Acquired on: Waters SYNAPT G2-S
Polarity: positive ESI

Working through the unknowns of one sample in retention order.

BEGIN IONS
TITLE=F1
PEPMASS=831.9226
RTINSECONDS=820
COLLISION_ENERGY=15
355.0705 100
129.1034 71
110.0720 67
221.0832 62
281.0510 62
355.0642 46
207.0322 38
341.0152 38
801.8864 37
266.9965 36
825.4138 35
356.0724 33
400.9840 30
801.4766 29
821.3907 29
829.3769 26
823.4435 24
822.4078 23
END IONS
Low-mass fragments fit 129.1034 C6H13N2O+, 110.0720 C5H8N3+. Commonly read as 110.0720 (histidine immonium), though other structures fit. Formula: undetermined. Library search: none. The spectrum may be mixed.

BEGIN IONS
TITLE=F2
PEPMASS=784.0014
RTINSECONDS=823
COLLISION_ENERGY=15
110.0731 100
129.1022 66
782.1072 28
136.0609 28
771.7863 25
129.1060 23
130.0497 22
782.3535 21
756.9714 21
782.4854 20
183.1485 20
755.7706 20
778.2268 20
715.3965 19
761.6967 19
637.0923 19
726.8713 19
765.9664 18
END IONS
Formula: undetermined. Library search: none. The spectrum may be mixed.

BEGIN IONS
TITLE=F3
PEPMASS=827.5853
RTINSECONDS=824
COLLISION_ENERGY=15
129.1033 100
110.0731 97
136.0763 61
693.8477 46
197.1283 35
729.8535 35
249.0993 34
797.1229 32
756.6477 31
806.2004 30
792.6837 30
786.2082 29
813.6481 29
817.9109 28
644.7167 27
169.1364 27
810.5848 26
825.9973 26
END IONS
Low-mass fragments fit 136.0763 C8H10NO+, 129.1033 C6H13N2O+. Commonly read as 136.0763 (tyrosine immonium), though other structures fit. Formula: undetermined. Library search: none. The spectrum may be mixed.

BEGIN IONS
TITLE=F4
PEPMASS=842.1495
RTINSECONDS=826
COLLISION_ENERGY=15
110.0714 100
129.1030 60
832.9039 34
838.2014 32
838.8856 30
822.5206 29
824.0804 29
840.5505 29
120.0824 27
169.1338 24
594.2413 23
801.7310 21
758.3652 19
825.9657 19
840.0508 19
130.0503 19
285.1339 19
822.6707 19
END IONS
Low-mass fragments fit 130.0503 C5H8NO3+, 129.1030 C6H13N2O+, 110.0714 C5H8N3+. Commonly read as 110.0714 (histidine immonium), though other structures fit. Formula: undetermined. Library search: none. The spectrum may be mixed.

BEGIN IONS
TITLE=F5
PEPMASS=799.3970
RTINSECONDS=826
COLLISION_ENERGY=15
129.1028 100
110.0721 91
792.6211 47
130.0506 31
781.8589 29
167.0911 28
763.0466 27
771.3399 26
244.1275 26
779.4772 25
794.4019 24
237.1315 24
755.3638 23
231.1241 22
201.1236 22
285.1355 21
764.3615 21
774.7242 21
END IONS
Low-mass fragments fit 130.0506 C5H8NO3+, 129.1028 C6H13N2O+. Formula: undetermined. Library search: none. The spectrum may be mixed.

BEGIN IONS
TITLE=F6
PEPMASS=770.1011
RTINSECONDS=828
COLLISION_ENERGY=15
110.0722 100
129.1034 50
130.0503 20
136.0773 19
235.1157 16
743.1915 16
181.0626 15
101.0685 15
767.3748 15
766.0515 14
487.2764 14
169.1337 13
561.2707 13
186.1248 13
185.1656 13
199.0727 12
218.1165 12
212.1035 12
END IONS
Low-mass fragments fit 130.0503 C5H8NO3+, 129.1034 C6H13N2O+. Formula: undetermined. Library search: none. The spectrum may be mixed.

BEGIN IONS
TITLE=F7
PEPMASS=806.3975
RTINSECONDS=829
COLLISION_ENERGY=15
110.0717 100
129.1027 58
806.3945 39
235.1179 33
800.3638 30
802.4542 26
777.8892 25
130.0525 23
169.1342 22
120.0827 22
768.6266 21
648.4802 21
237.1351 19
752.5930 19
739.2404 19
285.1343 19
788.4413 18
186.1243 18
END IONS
Low-mass fragments fit 169.1342 C9H17N2O+, 129.1027 C6H13N2O+, 110.0717 C5H8N3+. Commonly read as 110.0717 (histidine immonium), though other structures fit. Formula: undetermined. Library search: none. The spectrum may be mixed.

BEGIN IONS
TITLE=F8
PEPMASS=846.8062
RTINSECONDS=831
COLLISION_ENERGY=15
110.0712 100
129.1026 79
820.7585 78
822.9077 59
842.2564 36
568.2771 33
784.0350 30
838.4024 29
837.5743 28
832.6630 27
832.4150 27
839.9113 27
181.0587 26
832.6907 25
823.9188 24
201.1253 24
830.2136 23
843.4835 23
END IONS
Low-mass fragments fit 129.1026 C6H13N2O+, 110.0712 C5H8N3+. Commonly read as 110.0712 (histidine immonium), though other structures fit. Formula: undetermined. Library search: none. The spectrum may be mixed.
